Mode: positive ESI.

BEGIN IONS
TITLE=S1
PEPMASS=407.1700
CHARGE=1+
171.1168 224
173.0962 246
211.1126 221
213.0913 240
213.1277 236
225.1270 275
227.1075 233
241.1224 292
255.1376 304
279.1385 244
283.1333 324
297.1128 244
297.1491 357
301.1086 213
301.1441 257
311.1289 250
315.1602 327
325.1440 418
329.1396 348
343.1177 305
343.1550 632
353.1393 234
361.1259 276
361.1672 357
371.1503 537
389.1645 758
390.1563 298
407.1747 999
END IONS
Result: Mass differences fit 2 H2O to 371.1503, 3 H2O to 353.1393, CH2O2 + H2O to 343.1550, C6H12O6 to 227.1075. RT 5.1 min.

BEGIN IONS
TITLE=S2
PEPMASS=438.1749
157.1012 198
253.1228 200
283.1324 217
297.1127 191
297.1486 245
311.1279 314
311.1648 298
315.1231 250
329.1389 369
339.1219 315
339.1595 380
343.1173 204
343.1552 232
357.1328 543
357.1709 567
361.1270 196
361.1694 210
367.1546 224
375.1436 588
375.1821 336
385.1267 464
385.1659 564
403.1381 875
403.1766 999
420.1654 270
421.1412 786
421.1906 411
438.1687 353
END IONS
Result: Mass differences fit H2O to 420.1654. Fragments with one fitting formula: 157.1012 C12H13+. RT 5.3 min.

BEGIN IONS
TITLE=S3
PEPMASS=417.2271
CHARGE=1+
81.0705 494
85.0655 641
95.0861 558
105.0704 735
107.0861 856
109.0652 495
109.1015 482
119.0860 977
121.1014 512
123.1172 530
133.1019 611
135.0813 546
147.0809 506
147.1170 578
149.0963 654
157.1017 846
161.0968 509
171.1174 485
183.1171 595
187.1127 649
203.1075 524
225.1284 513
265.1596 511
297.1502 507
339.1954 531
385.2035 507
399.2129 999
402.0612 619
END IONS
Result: Ion C24H33O6+, likely [M+H]+ of C24H32O6; structure open. Confidence 0.83. RT 9.6 min.
Structure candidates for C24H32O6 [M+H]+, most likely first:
- Terreustoxin H, C=C1CC2C3(C)CCC(=O)C(C)(C)C3C(O)C(=O)C2(C)C2C(=O)OC(C)C(=O)C12C (0.08)
- Bufarenogin, CC12CCC(O)CC1CCC1C2C(=O)C(O)C2(C)C(c3ccc(=O)oc3)CCC12O (0.06)
- Atranone C, CC1=CCC2=C(C(C)C)CC(=O)OC2(C)CCC(C)=C2OC(=O)C3C2C1OC3(C)O (0.04)
- other (0.82)
Assigned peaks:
- 385.2035 = C23H29O5+ (CH4O lost)
- 297.1502 = C19H21O3+ (C5H12O3 lost)
- 265.1596 = C19H21O+ (C5H12O5 lost)
- 225.1284 = C16H17O+ (C8H16O5 lost)
- 203.1075 = C13H15O2+
- 187.1127 = C13H15O+
- 183.1171 = C14H15+
- 171.1174 = C13H15+
- 161.0968 = C11H13O+
- 157.1017 = C12H13+
- 149.0963 = C10H13O+
- 147.1170 = C11H15+
- 147.0809 = C10H11O+
- 135.0813 = C9H11O+
- 133.1019 = C10H13+
- 123.1172 = C9H15+
- 121.1014 = C9H13+
- 119.0860 = C9H11+
- 109.1015 = C8H13+
- 109.0652 = C7H9O+
- 107.0861 = C8H11+
- 105.0704 = C8H9+
- 95.0861 = C7H11+
- 85.0655 = C5H9O+
- 81.0705 = C6H9+

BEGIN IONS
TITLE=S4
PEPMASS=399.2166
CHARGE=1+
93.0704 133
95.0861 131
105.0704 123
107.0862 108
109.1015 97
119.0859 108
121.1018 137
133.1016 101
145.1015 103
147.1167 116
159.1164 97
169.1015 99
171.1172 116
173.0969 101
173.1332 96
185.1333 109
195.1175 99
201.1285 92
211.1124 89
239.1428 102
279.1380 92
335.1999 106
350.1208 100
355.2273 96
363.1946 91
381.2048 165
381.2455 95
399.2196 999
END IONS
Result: Ion formula C24H31O5+; adduct and structure open. Confidence 0.94. RT 9.8 min.
Structure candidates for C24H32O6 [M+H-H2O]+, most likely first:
- Terreustoxin H, C=C1CC2C3(C)CCC(=O)C(C)(C)C3C(O)C(=O)C2(C)C2C(=O)OC(C)C(=O)C12C (0.15)
- other (0.85)
Assigned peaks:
- 399.2196 = precursor
- 355.2273 = C23H31O3+ (CO2 lost)
- 279.1380 = C19H19O2+ (C5H12O3 lost)
- 211.1124 = C15H15O+ (C9H16O4 lost)
- 201.1285 = C14H17O+ (C10H14O4 lost)
- 195.1175 = C15H15+
- 185.1333 = C14H17+
- 173.1332 = C13H17+
- 171.1172 = C13H15+
- 169.1015 = C13H13+
- 147.1167 = C11H15+
- 145.1015 = C11H13+
- 133.1016 = C10H13+
- 121.1018 = C9H13+
- 119.0859 = C9H11+
- 109.1015 = C8H13+
- 107.0862 = C8H11+
- 105.0704 = C8H9+
- 95.0861 = C7H11+
- 93.0704 = C7H9+

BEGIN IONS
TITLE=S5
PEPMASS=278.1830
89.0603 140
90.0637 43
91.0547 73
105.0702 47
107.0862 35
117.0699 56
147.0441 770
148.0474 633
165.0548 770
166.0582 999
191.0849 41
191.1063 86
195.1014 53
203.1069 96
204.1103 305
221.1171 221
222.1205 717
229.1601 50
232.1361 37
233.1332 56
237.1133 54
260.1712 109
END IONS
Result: Ion formula probably C17H25O3+. The selected precursor is its M+1 isotope peak. RT 10.0 min.

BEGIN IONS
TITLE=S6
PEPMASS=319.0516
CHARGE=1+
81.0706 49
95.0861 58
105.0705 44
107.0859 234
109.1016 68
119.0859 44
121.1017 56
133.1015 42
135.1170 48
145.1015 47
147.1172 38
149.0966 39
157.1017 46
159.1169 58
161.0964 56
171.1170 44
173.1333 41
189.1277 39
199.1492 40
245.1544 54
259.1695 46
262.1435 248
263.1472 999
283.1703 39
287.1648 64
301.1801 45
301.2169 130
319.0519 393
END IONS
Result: Fragments with one fitting formula: 109.1016 C8H13+, 107.0859 C8H11+, 95.0861 C7H11+. RT 10.4 min.

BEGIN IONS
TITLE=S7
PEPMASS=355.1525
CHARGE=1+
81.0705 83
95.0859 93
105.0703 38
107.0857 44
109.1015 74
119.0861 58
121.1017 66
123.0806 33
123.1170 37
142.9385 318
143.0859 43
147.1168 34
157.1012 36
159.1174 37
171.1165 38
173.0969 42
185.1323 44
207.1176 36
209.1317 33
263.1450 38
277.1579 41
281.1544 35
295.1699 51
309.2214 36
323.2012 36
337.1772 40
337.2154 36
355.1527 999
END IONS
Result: Mass differences fit C2H2O3 to 281.1544. Fragments with one fitting formula: 159.1174 C12H15+, 157.1012 C12H13+, 143.0859 C11H11+, 123.1170 C9H15+, 123.0806 C8H11O+, 121.1017 C9H13+, 119.0861 C9H11+, 109.1015 C8H13+, 107.0857 C8H11+, 105.0703 C8H9+, 95.0859 C7H11+, 81.0705 C6H9+. RT 10.5 min.

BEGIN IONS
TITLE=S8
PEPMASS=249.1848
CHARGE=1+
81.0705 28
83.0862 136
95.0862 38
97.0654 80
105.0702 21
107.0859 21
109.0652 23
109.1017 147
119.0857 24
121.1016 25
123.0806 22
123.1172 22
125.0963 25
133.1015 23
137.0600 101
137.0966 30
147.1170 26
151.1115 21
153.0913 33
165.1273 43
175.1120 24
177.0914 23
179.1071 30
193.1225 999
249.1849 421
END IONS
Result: Ion C16H25O2+, likely [M+H]+ of C16H24O2; structure open. Confidence 0.88. RT 10.9 min.
Assigned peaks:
- 249.1849 = precursor
- 193.1225 = C12H17O2+ (C4H8 lost)
- 165.1273 = C11H17O+ (C5H8O lost)
- 137.0600 = C8H9O2+ (C8H16 lost)
- 109.1017 = C8H13+ (C8H12O2 lost)
- 97.0654 = C6H9O+ (C10H16O lost)
- 83.0862 = C6H11+ (C10H14O2 lost)

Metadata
Source given for the study: environmental samples
Instrument: Q Exactive
Preparation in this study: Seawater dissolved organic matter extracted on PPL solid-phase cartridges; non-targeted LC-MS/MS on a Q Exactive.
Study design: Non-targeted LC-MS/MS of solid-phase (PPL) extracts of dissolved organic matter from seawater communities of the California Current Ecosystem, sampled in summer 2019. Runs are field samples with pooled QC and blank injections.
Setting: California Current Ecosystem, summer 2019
Extract: PPL solid-phase extraction
Material: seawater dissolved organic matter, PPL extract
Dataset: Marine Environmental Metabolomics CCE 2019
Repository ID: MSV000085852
